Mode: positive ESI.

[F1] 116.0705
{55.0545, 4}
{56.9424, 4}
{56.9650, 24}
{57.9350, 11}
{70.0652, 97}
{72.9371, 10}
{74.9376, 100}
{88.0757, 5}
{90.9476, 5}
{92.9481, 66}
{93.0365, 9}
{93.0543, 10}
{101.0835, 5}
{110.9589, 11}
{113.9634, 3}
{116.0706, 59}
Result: Ion formula C5H10NO2+; adduct and structure open. Some main peaks are unassigned, so the spectrum may be mixed. Retention 7.3 min.

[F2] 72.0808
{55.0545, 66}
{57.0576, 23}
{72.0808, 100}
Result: Ion formula C4H10N+; adduct and structure open. Possibly formed in the source. (p = 1.00). Retention 7.4 min.
Fragment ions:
  72.0808 C4H10N+ precursor
  55.0545 C4H7+ (loss of NH3)

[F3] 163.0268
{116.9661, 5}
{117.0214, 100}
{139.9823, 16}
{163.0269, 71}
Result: Neutral losses: CH2O2 to 117.0214. Formula candidates: C5H8ClN2O2+ 0.42. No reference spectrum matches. Retention 7.3 min.

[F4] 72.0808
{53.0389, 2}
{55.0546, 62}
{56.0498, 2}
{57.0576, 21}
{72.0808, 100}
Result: Ion formula C4H10N+; adduct and structure open. Possibly formed in the source. (p = 1.00). Retention 7.3 min.
Fragment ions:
  72.0808 C4H10N+ precursor
  55.0546 C4H7+ (loss of NH3)

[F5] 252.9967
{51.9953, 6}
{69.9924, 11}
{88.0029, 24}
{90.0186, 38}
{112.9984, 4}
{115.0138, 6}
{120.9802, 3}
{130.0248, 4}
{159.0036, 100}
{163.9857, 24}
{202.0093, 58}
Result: Formula candidates: C5H6ClN4O6+ 0.12. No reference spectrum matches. Retention 7.3 min.

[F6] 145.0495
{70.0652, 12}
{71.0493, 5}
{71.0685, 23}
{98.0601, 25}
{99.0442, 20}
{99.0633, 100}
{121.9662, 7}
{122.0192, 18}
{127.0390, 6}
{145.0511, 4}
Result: Neutral losses: CH2O2 to 99.0442. Low-mass fragments fit 127.0390 C6H7O3+, 99.0442 C5H7O2+, 71.0493 C4H7O+. No confident formula. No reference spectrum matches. Retention 7.3 min.

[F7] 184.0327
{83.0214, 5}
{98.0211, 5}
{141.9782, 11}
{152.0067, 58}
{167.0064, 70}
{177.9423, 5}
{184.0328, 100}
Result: [M+Na]+ of C4H7N3O4; best candidate, uncertain: methyl N-(carbamoylcarbamoyl)carbamate, COC(=O)NC(=O)NC(N)=O. (p = 0.56). Retention 7.4 min.
Ranked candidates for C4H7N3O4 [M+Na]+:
  methyl N-(carbamoylcarbamoyl)carbamate, COC(=O)NC(=O)NC(N)=O, p=56%
  none of these, p=44%
Fragment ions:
  184.0328 C4H7N3NaO4+ precursor
  167.0064 C4H4N2NaO4+ (loss of NH3)
  152.0067 C3H3N3NaO3+ (loss of CH4O)
  98.0211 C2H5NNaO2+ (loss of C2H2N2O2)

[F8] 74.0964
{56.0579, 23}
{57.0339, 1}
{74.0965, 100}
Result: Ion formula C4H12N+; adduct and structure open. Retention 7.3 min.

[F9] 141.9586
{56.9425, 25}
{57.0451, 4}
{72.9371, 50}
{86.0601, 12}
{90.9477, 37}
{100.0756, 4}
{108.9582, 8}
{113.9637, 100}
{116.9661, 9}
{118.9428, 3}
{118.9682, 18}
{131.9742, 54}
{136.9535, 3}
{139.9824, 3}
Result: Reads as inorganic or metal-containing ion. (p = 0.80). Retention 7.2 min.

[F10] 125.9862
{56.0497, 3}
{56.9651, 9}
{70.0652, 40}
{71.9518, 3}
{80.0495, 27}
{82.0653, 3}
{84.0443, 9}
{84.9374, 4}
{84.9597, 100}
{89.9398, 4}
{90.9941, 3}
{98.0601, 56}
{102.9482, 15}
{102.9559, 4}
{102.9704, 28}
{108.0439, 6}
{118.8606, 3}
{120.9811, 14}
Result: No confident formula. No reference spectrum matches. Retention 7.2 min.

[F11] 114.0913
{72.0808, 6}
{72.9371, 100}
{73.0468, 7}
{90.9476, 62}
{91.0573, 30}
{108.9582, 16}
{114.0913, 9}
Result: Ion formula C6H12NO+; adduct and structure open. Another ion of the same compound would help confirm this. Some main peaks are unassigned, so the spectrum may be mixed. Retention 7.3 min.

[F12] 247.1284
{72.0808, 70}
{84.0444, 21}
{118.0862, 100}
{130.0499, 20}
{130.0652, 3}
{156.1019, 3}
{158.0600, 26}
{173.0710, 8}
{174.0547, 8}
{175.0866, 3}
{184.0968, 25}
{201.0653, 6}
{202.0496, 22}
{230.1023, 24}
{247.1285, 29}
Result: [M+H]+ of C10H18N2O5; best candidate, uncertain: gamma-glutamylvaline, CC(C)C(NC(=O)CCC(N)C(=O)O)C(=O)O. Likely class: Carboxylic acids and derivatives. (p = 0.68). Retention 7.3 min.
Ranked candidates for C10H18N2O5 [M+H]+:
  gamma-glutamylvaline, CC(C)C(NC(=O)CCC(N)C(=O)O)C(=O)O, p=68%
  2-amino-5-[[(1S)-1-carboxybutyl]amino]-5-oxopentanoic acid, CCCC(NC(=O)CCC(N)C(=O)O)C(=O)O, p=4%
  none of these, p=28%
Fragment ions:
  247.1285 C10H19N2O5+ precursor
  230.1023 C10H16NO5+ (loss of NH3)
  184.0968 C9H14NO3+ (loss of CH5NO2)
  158.0600 C10H8NO+ (loss of H11NO4)
  130.0499 C5H8NO3+
  118.0862 C5H12NO2+
  84.0444 C4H6NO+
  72.0808 C4H10N+

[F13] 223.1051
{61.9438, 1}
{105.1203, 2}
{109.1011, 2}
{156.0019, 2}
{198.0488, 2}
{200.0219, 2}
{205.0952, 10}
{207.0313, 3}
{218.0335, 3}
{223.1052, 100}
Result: Ion formula probably C9H16N2NaO3+. Retention 7.2 min.

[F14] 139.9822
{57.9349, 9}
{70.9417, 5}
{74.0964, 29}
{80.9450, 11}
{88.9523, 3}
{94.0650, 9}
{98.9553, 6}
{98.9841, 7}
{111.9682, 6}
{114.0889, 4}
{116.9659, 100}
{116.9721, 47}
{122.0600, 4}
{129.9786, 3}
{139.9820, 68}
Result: Reads as inorganic or metal-containing ion. (p = 0.80). Retention 7.4 min.

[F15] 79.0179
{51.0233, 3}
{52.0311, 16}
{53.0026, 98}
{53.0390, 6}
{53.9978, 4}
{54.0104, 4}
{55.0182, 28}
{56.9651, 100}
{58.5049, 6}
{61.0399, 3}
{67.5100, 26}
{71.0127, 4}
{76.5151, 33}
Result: Ion formula probably C5H3O+. Possibly formed in the source. Retention 7.3 min.

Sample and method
Source: Homo sapiens
Preparation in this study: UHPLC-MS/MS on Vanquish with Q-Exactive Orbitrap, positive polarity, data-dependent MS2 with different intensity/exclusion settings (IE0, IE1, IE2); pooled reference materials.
Sample: method: LC-MS/MS positive, data-dependent MS2 setting IE0; material: plasma
Data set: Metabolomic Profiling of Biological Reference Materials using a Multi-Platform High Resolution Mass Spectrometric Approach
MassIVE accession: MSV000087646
